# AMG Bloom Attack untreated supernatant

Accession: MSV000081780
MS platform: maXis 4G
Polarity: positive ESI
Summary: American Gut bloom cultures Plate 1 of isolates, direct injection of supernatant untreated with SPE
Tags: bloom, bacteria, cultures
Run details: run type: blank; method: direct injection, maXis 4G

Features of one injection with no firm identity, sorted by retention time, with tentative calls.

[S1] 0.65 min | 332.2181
84.0428;3,
84.0820;3,
86.0961;100 (C5H12N+),
87.0964;4,
120.0661;6 (C4H10NO3+),
129.1008;3,
159.0915;7 (C10H11N2+),
170.0611;4,
185.1650;84 (C10H21N2O+),
186.1678;8,
199.1795;10 (C11H23N2O+),
201.0872;6 (C8H13N2O4+),
201.1228;5 (C9H17N2O3+),
213.1598;46 (C11H21N2O2+),
214.1638;5,
215.1386;7 (C10H19N2O3+),
219.1037;3,
219.1339;16 (C9H19N2O4+),
227.1741;5 (C12H23N2O2+),
243.1336;10 (C11H19N2O4+ (loss of C4H11NO)),
314.2076;4 (C15H28N3O4+ (loss of H2O))
Best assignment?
Tentatively Leu-Val-Thr, CC(C)CC(N)C(=O)NC(C(=O)NC(C(=O)O)C(C)O)C(C)C or a related isomer (C15H29N3O5, [M+H]+). Estimated probability 0.50.
Candidates for C15H29N3O5 [M+H]+, with the chance of each: 0.09 Leu-Val-Thr, CC(C)CC(N)C(=O)NC(C(=O)NC(C(=O)O)C(C)O)C(C)C; 0.05 Val-Leu-Thr, CC(C)CC(NC(=O)C(N)C(C)C)C(=O)NC(C(=O)O)C(C)O; 0.04 Ile-Val-Thr, CCC(C)C(N)C(=O)NC(C(=O)NC(C(=O)O)C(C)O)C(C)C; 0.82 not listed

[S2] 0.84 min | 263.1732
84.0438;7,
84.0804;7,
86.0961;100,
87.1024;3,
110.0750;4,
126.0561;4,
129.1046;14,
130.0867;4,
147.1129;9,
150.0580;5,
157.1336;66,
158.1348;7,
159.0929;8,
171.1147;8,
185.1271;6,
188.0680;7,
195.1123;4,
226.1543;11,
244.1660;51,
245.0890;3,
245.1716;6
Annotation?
Small ions: 86.0961 C5H12N+, 84.0804 C5H10N+, 84.0438 C4H6NO+. Often a marker: 86.0961 (leucine or isoleucine immonium); isomers are possible. No formula scored well. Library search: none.

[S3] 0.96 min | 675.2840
147.0765;6 (C5H11N2O3+),
157.0975;5 (C7H13N2O2+),
185.0916;7 (C8H13N2O3+),
199.0728;6 (C9H7N6+),
217.0833;7 (C9H9N6O+),
227.0676;6 (C10H7N6O+),
235.0944;7 (C9H11N6O2+),
244.1304;25,
245.0784;9 (C10H9N6O2+),
245.1332;3,
332.1459;100 (C13H22N3O7+),
333.1483;15,
344.1470;6,
414.2307;6,
431.2125;4,
444.2465;10,
445.2338;7,
675.2817;19 (precursor)
Identity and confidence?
C27H43N6O14+; most likely C27H42N6O14 as [M+H]+. No structure assigned. Likely class: Polypeptides. This scan alone may not settle the call. Estimated probability 0.90.

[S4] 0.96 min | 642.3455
130.0499;6 (C5H8NO3+),
143.1181;6 (C7H15N2O+),
147.0764;20 (C5H11N2O3+),
227.1029;5,
244.1301;100,
245.1317;12,
414.2356;57,
415.2390;11
What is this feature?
C28H48N7O10+; most likely C28H47N7O10 as [M+H]+. No structure assigned. Estimated probability 0.76.

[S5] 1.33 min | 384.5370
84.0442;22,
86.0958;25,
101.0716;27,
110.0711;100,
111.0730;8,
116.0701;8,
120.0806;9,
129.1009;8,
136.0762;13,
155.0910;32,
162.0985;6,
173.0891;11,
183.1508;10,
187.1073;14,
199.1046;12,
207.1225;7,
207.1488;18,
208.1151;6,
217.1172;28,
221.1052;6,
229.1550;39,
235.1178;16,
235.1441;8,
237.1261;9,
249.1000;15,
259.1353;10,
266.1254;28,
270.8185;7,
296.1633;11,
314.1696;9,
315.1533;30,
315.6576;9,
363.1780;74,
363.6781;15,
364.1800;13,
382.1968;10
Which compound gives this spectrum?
Small ions: 136.0762 C8H10NO+, 120.0806 C8H10N+, 116.0701 C5H10NO2+, 101.0716 C4H9N2O+, 86.0958 C5H12N+, 84.0442 C4H6NO+. Often a marker: 86.0958 (leucine or isoleucine immonium), 84.0442 (glutamate or glutamine fragment); isomers are possible. No formula scored well. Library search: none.

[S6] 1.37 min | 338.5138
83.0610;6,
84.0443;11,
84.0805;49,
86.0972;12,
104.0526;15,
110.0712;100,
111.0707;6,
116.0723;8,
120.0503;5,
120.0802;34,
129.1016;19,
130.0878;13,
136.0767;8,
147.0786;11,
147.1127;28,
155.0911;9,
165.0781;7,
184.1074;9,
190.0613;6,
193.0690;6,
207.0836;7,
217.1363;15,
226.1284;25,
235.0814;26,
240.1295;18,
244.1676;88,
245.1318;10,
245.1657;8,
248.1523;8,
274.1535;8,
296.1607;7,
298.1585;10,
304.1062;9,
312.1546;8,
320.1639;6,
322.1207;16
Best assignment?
Small ions: 120.0802 C8H10N+, 86.0972 C5H12N+, 84.0805 C5H10N+, 84.0443 C4H6NO+, 83.0610 C4H7N2+. Often a marker: 120.0802 (phenylalanine immonium), 84.0805 (lysine or pipecolate immonium); isomers are possible. No formula scored well. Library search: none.

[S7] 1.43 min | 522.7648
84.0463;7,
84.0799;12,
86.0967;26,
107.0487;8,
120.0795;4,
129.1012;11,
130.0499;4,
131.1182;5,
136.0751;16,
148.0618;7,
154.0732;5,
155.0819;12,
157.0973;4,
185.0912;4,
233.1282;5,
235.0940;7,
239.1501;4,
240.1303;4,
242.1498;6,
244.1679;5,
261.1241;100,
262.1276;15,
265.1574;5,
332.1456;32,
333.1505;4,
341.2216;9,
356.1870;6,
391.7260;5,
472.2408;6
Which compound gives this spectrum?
Small ions: 86.0967 C5H12N+, 84.0799 C5H10N+. Often a marker: 86.0967 (leucine or isoleucine immonium); isomers are possible. No formula scored well. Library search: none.

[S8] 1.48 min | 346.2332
84.0810;7 (C5H10N+),
86.0959;100 (C5H12N+),
87.1007;6,
102.0560;8,
110.0721;15 (C5H8N3+),
114.0868;6,
116.0690;13,
117.0732;6,
120.0646;6 (C4H10NO3+),
125.0724;5,
129.0986;8,
130.0546;6,
130.0886;5,
141.1060;5,
148.0623;8,
155.1183;8 (C8H15N2O+),
157.0943;11,
175.1147;5,
187.1066;6 (C8H15N2O3+),
195.1484;6 (C11H19N2O+),
198.1240;6 (C9H16N3O2+),
199.1807;88 (C11H23N2O+),
200.1379;37 (C9H18N3O2+),
201.1341;5,
211.1233;6,
215.1418;5 (C15H19O+),
227.1744;28 (C12H23N2O2+),
228.1412;5,
233.1462;10,
243.1335;6 (C11H19N2O4+),
247.1362;12,
283.1600;5,
310.1722;5,
328.1939;6,
328.2173;6,
344.1754;10
Identity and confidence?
C16H32N3O5+; most likely C16H31N3O5 as [M+H]+. No structure assigned. This scan alone may not settle the call. Estimated probability 0.87.

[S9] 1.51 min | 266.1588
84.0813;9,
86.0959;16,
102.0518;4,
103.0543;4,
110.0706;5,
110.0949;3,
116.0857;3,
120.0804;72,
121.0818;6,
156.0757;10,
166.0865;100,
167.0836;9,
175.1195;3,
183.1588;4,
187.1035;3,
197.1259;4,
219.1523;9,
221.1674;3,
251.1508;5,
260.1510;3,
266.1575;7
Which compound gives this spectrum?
Likely Phenylalanylvaline, CC(C)C(NC(=O)C(N)Cc1ccccc1)C(=O)O or a close isomer (C14H20N2O3, [M+H]+). What was isolated is the M+1 isotope of that ion. Estimated probability 0.71.

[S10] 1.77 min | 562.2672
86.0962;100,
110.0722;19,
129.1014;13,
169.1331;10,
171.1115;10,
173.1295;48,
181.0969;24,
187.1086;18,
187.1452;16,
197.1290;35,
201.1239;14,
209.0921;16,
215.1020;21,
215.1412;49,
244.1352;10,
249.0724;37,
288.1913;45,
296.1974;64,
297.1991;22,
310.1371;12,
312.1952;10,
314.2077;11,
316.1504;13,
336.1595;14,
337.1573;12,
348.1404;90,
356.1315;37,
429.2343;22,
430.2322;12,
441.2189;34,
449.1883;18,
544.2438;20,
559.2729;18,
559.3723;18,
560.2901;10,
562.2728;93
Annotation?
Small ions: 86.0962 C5H12N+. Often a marker: 86.0962 (leucine or isoleucine immonium); isomers are possible. No formula scored well. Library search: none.

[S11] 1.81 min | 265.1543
84.0795;5,
86.0961;26 (C5H12N+),
87.1017;6,
98.0948;4,
102.0397;3,
102.0555;5 (C4H8NO2+),
103.0562;7,
104.0511;5,
110.0712;6,
116.0705;23 (C5H10NO2+),
117.0682;6,
120.0807;100 (C8H10N+),
121.0823;18,
129.1031;8 (C6H13N2O+),
134.0958;4,
147.0923;3,
148.1210;3,
149.1010;3,
156.0753;5,
157.1323;22 (C8H17N2O+),
158.1337;7,
165.8853;4,
166.0632;4,
166.0876;31,
167.0894;4,
174.0935;5,
185.1098;5,
186.1277;5 (C13H16N+ (loss of CH5NO3)),
199.0893;3,
221.1205;5,
226.1291;4,
238.1323;4,
240.1684;4,
244.1618;8,
247.1088;4,
265.1523;10 (precursor)
Identity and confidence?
C14H21N2O3+; most likely C14H20N2O3 as [M+H]+. No structure assigned. This scan alone may not settle the call. Estimated probability 0.87.

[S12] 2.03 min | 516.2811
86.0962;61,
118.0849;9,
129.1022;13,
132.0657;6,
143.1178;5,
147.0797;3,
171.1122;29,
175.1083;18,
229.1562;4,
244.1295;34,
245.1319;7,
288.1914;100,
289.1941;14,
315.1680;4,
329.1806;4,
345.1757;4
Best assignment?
Small ions: 132.0657 C5H10NO3+, 86.0962 C5H12N+. Often a marker: 86.0962 (leucine or isoleucine immonium); isomers are possible. No formula scored well. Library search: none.

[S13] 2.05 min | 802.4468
84.0806;11 (C5H10N+),
86.0966;7 (C5H12N+),
129.1033;8,
130.0504;6 (C5H8NO3+),
136.0763;4 (C8H10NO+),
147.0753;17,
155.1170;5 (C8H15N2O+),
171.0749;3,
181.1357;6,
182.0455;3,
187.1070;4 (C8H15N2O3+),
200.1350;3,
217.1225;3 (C14H17O2+),
226.1190;3 (C10H16N3O3+),
227.1062;3 (C15H15O2+),
233.1244;5,
244.1306;63 (C11H14N7+),
245.1322;6,
258.1091;2,
261.1246;4,
281.2007;6 (C19H25N2+),
288.1932;9,
299.2046;4 (C9H27N6O5+),
314.1712;4,
363.1800;4,
407.1915;4,
504.2431;5,
512.2418;4,
522.7643;3,
559.3352;2,
560.3260;3,
576.2960;9,
576.8039;7,
577.2910;3,
649.8200;5,
802.4444;100 (precursor)
Which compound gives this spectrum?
C38H60N9O10+; most likely C38H59N9O10 as [M+H]+. No structure assigned. Estimated probability 0.81.
Candidates for C38H59N9O10 [M+H]+, with the chance of each: 0.55 CC(NC(=O)C(N)CCCCN)C(=O)NC(C(=O)N1CCCC1C(=O)NC(Cc1ccc(O)cc1)C(=O)N1CCCC1C(=O)NC(CCC(N)=O)C(=O)O)C(C)C; 0.45 not listed

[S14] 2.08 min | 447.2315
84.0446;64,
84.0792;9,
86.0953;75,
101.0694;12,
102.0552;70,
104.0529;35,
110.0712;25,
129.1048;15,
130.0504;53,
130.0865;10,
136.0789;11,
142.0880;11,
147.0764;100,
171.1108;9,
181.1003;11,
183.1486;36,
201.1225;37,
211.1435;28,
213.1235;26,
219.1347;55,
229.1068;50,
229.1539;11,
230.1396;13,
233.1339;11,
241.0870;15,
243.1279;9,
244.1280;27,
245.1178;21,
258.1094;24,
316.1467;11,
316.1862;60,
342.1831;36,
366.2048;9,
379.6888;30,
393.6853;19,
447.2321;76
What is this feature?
Small ions: 130.0865 C6H12NO2+, 130.0504 C5H8NO3+, 102.0552 C4H8NO2+, 84.0446 C4H6NO+. Often a marker: 84.0446 (glutamate or glutamine fragment); isomers are possible. No formula scored well. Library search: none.

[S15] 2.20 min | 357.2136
84.0440;49 (C4H6NO+),
84.0805;43 (C5H10N+),
86.0959;100 (C5H12N+),
101.0707;6 (C4H9N2O+),
101.1069;6 (C5H13N2+),
102.0530;25,
106.0489;6 (C3H8NO3+),
110.0715;14 (C5H8N3+),
115.0863;24 (C5H11N2O+),
116.0694;5,
129.1024;80 (C6H13N2O+),
130.0506;24 (C5H8NO3+),
130.1045;5,
131.1174;9 (C6H15N2O+),
148.0604;62 (C5H10NO4+),
181.1342;6 (C10H17N2O+),
183.1162;9 (C14H15+),
183.1519;15,
197.1272;5 (C10H17N2O2+),
198.1238;10 (C9H16N3O2+),
213.1490;18 (C12H21O3+),
214.1529;5,
226.1186;45 (C10H16N3O3+),
227.1449;11,
228.1368;8,
228.1719;7,
229.1172;14 (C10H17N2O4+),
242.1514;19,
243.1372;5,
246.1466;6,
261.1468;15 (C14H19N3O2+•),
272.1342;7,
322.1799;8,
325.2220;7,
339.2057;22,
342.2504;15
What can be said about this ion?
C16H29N4O5+; most likely C16H28N4O5 as [M+H]+. No structure assigned. Estimated probability 0.85.

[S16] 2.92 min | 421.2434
136.0997;4,
151.1227;86 (C9H15N2+),
152.1253;7,
179.1187;18 (C10H15N2O+),
207.1126;100 (C11H15N2O2+),
208.1160;9,
215.1385;63 (C10H19N2O3+),
216.1422;6
Annotation?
C21H33N4O5+; most likely C21H32N4O5 as [M+H]+. No structure assigned. Estimated probability 0.84.
